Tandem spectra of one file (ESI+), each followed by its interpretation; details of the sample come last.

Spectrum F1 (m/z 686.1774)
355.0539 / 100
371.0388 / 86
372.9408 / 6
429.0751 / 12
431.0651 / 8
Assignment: Likely siloxane background ion. This scan alone may not settle the call. Estimated probability 0.93. RT = 46.4 min

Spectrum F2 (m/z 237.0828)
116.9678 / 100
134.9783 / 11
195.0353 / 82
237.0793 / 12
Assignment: Reads as calcium adduct ion (CaC8H21O3S+). Estimated probability 0.93. RT = 44.7 min

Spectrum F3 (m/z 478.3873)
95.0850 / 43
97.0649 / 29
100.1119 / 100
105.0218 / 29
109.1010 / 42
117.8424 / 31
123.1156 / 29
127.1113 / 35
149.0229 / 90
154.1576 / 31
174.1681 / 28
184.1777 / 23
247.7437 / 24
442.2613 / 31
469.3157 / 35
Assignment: Tentative composition C29H52NO4+. Estimated probability 0.76. RT = 45.6 min.
Assigned peaks: 154.1576 C10H20N+; 149.0229 C8H5O3+; 127.1113 C8H15O+; 123.1156 C9H15+; 109.1010 C8H13+; 100.1119 C6H14N+; 97.0649 C6H9O+; 95.0850 C7H11+

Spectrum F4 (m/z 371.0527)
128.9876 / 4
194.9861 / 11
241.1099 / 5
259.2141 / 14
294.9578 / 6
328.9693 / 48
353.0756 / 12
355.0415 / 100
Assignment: Likely metal adduct ion. This scan alone may not settle the call. Estimated probability 0.76. RT = 45.2 min

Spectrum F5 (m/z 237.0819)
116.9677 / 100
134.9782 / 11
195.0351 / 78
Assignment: Reads as calcium adduct ion (CaC8H21O3S+). Estimated probability 0.93. RT = 45.7 min

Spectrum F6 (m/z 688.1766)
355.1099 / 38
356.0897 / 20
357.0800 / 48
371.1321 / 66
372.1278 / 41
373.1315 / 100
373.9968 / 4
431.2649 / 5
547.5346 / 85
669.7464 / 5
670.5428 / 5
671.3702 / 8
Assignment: Likely siloxane background ion. This scan alone may not settle the call. Estimated probability 0.93. RT = 45.4 min

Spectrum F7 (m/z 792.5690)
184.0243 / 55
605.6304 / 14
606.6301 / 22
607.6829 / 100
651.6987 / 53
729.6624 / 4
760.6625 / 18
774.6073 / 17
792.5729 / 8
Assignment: Tentative composition C42H83NO10P+. Much of the strong signal is not assigned to this ion. RT = 46.2 min

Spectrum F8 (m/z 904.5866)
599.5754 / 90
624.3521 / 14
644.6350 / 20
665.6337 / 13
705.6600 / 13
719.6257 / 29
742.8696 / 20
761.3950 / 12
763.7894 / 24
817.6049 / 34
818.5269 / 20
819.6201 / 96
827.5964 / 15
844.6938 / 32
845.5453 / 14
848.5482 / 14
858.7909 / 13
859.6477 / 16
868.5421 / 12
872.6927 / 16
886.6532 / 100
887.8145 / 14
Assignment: Tentative composition C47H87NO13P+. RT = 45.7 min

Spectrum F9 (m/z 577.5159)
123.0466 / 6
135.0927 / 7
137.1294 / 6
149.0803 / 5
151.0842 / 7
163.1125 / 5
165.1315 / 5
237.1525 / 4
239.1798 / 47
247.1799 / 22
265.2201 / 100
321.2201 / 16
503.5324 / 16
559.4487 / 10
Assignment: The ion is C37H69O4+. This scan alone may not settle the call. RT = 45.3 min

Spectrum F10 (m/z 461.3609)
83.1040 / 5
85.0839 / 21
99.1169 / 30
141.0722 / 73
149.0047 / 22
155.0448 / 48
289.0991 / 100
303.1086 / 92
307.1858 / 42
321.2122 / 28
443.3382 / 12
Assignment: Small ions: 155.0448 C6H7N2O3+, 99.1169 C7H15+. No formula scored well. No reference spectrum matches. RT = 46.3 min

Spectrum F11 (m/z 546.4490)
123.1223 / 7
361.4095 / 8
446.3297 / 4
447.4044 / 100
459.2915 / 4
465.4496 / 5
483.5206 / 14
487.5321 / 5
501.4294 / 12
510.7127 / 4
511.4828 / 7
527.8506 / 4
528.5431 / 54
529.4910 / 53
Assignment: Tentative composition C34H60NO4+. This scan alone may not settle the call. RT = 46.2 min

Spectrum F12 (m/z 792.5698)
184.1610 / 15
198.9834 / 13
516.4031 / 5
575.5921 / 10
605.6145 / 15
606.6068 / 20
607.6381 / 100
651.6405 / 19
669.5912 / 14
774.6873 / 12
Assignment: Tentative composition C42H83NO10P+. Estimated probability 0.66. RT = 45.1 min.
Assigned peaks: 607.6381 C41H83O2+

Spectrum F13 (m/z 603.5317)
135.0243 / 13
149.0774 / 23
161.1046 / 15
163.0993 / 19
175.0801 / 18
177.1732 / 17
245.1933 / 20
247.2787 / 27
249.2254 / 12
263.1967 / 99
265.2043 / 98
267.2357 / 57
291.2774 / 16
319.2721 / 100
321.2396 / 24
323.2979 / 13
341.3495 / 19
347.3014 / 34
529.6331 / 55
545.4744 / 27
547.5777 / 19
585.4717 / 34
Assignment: Tentative composition C39H71O4+. Much of the strong signal is not assigned to this ion. RT = 45.9 min

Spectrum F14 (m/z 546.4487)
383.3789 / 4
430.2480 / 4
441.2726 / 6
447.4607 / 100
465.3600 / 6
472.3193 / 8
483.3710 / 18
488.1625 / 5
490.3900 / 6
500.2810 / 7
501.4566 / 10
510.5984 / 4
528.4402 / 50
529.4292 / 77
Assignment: Tentative composition C34H60NO4+. RT = 45.1 min

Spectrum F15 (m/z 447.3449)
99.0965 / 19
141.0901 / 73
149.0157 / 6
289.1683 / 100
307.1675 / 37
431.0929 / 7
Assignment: Ion C28H47O4+, likely [M+H]+ of C28H46O4; structure open. Much of the strong signal is not assigned to this ion. RT = 45.6 min

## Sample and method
Organism: Mus musculus
MS platform: LTQ Orbitrap Velos Pro
Sample: time: 2 days; material: lung; method: lipidomics LC-MS/MS positive mode, LTQ Orbitrap Velos Pro
Title: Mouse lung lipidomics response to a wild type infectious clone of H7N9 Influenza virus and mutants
Keywords: omics, lipidomics, H7N9
